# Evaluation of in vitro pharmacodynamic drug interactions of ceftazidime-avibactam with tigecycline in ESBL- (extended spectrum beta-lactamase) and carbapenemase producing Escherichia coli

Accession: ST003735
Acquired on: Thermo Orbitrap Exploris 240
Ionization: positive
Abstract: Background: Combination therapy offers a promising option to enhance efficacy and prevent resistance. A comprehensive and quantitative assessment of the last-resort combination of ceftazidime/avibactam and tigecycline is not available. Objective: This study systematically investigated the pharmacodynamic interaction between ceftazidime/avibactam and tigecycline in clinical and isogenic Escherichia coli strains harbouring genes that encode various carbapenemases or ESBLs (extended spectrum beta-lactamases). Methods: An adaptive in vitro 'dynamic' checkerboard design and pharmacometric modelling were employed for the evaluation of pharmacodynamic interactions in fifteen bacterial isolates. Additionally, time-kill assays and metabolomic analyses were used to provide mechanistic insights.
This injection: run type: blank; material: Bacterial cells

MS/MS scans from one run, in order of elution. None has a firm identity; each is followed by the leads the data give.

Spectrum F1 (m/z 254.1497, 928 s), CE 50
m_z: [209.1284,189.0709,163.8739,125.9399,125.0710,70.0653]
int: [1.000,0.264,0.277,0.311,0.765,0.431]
Ion formula probably C12H20N3O3+. A better scan would help confirm this. Estimated probability 0.69.
Annotated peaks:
209.1284 C11H17N2O2+
125.0710 C6H9N2O+
70.0653 C4H8N+

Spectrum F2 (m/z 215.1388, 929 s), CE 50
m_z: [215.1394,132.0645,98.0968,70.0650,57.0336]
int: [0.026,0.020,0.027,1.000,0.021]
[M+H]+ of C10H18N2O3; probably H-Pro-Val-OH, CC(C)C(NC(=O)C1CCCN1)C(=O)O or a near isomer. Class: Carboxylic acids and derivatives. Estimated probability 0.77.
Structure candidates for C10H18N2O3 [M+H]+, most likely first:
H-Pro-Val-OH, CC(C)C(NC(=O)C1CCCN1)C(=O)O (0.77)
none of these (0.23)
Annotated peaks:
215.1394 C10H19N2O3+ (precursor)
70.0650 C4H8N+

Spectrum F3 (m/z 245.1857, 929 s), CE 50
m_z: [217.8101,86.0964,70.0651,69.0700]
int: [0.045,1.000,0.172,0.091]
Tentatively H-Leu-Ile-OH, CCC(C)C(NC(=O)C(N)CC(C)C)C(=O)O or a related isomer (C12H24N2O3, [M+H]+). Class: Carboxylic acids and derivatives. Estimated probability 0.58.
Annotated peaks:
86.0964 C5H12N+
70.0651 C4H8N+
69.0700 C5H9+

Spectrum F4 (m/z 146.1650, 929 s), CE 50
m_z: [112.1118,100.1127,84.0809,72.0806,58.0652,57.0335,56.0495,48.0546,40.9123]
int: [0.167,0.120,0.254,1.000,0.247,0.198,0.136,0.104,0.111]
Tentatively spermidine, NCCCCNCCCN (C7H19N3, [M+H]+). Class: Organonitrogen compounds. Estimated probability 0.52.
Structure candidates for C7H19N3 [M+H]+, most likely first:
spermidine, NCCCCNCCCN (0.52)
none of these (0.48)
Annotated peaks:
100.1127 C6H14N+
72.0806 C4H10N+
58.0652 C3H8N+
56.0495 C3H6N+

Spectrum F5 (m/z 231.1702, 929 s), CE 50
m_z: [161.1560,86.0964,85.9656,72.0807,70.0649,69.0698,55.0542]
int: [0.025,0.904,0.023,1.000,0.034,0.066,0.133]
Tentatively ValylIsoleucine, CCC(C)C(NC(=O)C(N)C(C)C)C(=O)O or a related isomer (C11H22N2O3, [M+H]+). Class: Carboxylic acids and derivatives. Estimated probability 0.55.
Annotated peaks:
86.0964 C5H12N+
72.0807 C4H10N+
69.0698 C5H9+
55.0542 C4H7+

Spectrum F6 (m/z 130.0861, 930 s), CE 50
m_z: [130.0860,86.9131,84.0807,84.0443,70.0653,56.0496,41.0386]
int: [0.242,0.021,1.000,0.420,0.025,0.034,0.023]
Tentatively Pipecolic acid, O=C(O)C1CCCCN1 (C6H11NO2, [M+H]+). Class: Carboxylic acids and derivatives. Estimated probability 0.70.
Structure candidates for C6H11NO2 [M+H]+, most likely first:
Pipecolic acid, O=C(O)C1CCCCN1 (0.70)
none of these (0.30)
Annotated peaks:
130.0860 C6H12NO2+ (precursor)
84.0807 C5H10N+
84.0443 C4H6NO+

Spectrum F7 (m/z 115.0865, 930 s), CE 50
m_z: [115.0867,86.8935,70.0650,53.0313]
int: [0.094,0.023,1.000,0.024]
C5H11N2O+; most likely C5H10N2O as [M+H]+. No structure assigned. Class: Carboxylic acids and derivatives. Estimated probability 0.73.
Structure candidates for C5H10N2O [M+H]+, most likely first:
prolinamide, NC(=O)C1CCCN1 (0.25)
none of these (0.75)
Annotated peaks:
115.0867 C5H11N2O+ (precursor)
70.0650 C4H8N+

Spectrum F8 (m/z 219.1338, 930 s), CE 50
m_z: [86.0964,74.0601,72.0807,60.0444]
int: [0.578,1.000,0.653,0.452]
C9H19N2O4+; most likely C9H18N2O4 as [M+H]+. No structure assigned. Class: Carboxylic acids and derivatives. Estimated probability 0.77.
Annotated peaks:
86.0964 C5H12N+
74.0601 C3H8NO+
72.0807 C4H10N+
60.0444 C2H6NO+
